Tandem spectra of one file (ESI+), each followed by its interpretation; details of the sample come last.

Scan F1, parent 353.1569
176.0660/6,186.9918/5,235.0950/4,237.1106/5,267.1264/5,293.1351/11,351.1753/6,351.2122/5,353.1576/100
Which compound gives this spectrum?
Tentative composition C16H26NaO7+. It comes off at 7.9 min.

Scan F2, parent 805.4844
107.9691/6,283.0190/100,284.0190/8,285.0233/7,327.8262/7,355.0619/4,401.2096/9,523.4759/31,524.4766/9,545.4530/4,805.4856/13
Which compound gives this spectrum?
Probably PI 30:0, C39H75O13P, as [M+Na]+. It comes off at 6.4 min.
Peak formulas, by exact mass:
  805.4856: C39H75NaO13P+ precursor
  283.0190: C6H13NaO9P+

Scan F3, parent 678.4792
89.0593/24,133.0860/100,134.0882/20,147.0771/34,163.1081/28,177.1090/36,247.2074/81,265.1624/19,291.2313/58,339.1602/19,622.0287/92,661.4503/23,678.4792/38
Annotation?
Ion C35H68NO11+, likely [M+NH4]+ of C35H64O11; structure open. It comes off at 5.4 min.

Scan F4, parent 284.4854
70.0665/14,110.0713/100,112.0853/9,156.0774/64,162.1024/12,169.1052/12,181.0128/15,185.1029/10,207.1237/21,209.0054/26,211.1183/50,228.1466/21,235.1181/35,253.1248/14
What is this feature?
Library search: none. Formula: undetermined. It comes off at 9.9 min.

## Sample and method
MS platform: impact HD
Study design: Four human gut bacteria were grown anaerobically for 48 h in diluted BHI medium, some with a mix of reference chemical compounds added. Extracts were analysed by LC-MS/MS to find microbial biotransformation of the compounds. Uninoculated medium controls are included.
Material: culture medium
Extract: methanol-water (1:1)
Time: 48 h
Run type: medium control
Setting: anaerobic
Medium: diluted BHI
Treatment: reference chemical compound mix
Study: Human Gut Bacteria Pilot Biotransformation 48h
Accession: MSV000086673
